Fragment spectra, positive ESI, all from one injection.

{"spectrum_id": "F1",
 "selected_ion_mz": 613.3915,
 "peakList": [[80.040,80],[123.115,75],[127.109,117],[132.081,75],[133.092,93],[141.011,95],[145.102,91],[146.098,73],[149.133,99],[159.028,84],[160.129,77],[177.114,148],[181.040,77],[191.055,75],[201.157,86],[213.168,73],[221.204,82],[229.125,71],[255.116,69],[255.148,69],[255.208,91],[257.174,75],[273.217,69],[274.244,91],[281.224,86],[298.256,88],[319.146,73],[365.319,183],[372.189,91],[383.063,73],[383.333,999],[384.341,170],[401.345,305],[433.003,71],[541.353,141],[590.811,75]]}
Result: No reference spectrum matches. No confident formula. Small ions: 149.133 C11H17+, 132.081 C9H10N+. RT 4.6 min.

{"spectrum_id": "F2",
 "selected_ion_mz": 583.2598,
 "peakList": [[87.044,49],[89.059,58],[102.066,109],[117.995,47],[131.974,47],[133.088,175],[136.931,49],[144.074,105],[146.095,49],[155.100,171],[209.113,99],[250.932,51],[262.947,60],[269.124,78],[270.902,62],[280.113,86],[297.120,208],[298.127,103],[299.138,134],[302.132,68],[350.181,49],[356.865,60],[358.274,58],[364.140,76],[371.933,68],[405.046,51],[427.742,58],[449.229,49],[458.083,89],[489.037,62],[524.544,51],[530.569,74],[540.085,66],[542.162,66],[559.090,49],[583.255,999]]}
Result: Ion formula probably C33H35N4O6+. A better scan would help confirm this. RT 4.7 min.

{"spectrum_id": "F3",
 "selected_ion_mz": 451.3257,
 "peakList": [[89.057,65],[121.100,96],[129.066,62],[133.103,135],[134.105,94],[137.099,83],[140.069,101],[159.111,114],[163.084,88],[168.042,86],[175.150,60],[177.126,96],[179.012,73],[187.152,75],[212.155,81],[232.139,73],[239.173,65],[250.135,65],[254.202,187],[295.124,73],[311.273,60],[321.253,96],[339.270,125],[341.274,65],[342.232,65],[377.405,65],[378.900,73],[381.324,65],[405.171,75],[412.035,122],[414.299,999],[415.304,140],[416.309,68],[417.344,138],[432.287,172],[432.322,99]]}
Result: Glycoursodeoxycholic acid, CC(CCC(=O)NCC(=O)O)C1CCC2C3C(O)CC4CC(O)CCC4(C)C3CCC12C or a close isomer (C26H43NO5, [M+H]+). Class: Steroids and steroid derivatives. The selected precursor is its M+1 isotope peak. (p = 0.93). RT 4.7 min.

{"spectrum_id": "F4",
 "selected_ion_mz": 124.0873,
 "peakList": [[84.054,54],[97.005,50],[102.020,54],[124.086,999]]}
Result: C6H10N3+; most likely C6H9N3 as [M+H]+. No structure assigned. RT 4.7 min.

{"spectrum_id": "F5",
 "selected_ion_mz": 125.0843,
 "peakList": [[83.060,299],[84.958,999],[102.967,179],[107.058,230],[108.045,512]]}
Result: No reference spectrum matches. No confident formula. RT 4.7 min.

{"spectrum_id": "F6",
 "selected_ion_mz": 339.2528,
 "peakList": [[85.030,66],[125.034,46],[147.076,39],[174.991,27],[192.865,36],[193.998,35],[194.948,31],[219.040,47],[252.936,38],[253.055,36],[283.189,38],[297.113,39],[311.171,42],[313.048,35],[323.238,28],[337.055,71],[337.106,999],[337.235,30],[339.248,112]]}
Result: Ion formula probably C18H36NaO4+. A better scan would help confirm this. Some main peaks are unassigned, so the spectrum may be mixed. RT 4.8 min.

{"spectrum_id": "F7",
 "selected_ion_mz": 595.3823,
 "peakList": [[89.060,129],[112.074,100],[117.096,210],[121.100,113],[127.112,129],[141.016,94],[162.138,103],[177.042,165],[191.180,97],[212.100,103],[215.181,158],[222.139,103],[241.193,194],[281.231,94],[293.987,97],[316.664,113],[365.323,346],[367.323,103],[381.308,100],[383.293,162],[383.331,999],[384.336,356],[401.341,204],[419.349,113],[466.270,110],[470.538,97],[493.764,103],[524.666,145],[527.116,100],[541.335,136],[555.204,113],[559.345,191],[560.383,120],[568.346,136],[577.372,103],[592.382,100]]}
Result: Ion formula probably C33H55O9+. A better scan would help confirm this. RT 4.8 min.

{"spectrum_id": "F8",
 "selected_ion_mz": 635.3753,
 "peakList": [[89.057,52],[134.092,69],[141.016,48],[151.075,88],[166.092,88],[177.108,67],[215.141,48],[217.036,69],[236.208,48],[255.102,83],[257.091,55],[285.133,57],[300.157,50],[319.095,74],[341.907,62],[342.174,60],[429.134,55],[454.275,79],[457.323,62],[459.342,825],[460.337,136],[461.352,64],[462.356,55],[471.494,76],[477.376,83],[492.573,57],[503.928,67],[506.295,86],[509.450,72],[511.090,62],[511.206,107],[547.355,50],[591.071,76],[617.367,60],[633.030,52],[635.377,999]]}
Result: C33H56NaO10+; most likely C33H56O10 as [M+Na]+. No structure assigned. A better scan would help confirm this. (p = 0.74). RT 4.8 min.
Annotated peaks: 141.016 C4H6NaO4+ | 151.075 C9H11O2+ | 215.141 C13H20NaO+ | 255.102 C16H15O3+ | 285.133 C14H21O6+ | 459.342 C27H48NaO4+ (C6H8O6 lost) | 617.367 C33H54NaO9+ (H2O lost) | 635.377 C33H56NaO10+ (precursor)
Structure candidates for C33H56O10 [M+Na]+, most likely first: cholestane-3,7,12,25-tetrol-3-glucuronide, CC(CCCC(C)(C)O)C1CCC2C3C(O)CC4CC(OC5OC(C(=O)O)C(O)C(O)C5O)CCC4(C)C3CC(O)C12C, p=0.15 | CC(C)CC(CC(C)C1CCC2C3C(O)CC4CC(O)CCC4(C)C3CC(O)C12C)OC1OC(C(=O)O)C(O)C(O)C1O, p=0.03 | none of these, p=0.82

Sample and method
Sample origin: Homo sapiens
Acquired on: impact
Preparation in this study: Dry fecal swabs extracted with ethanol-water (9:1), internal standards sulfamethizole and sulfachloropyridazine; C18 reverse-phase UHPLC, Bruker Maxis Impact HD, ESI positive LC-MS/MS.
Run details: clinical group: healthy; extract: ethanol-water (9:1); method: C18 reverse phase, ESI positive, Maxis Impact HD; time: day 18; material: feces
Data set: Malawi Legume Study
Accession: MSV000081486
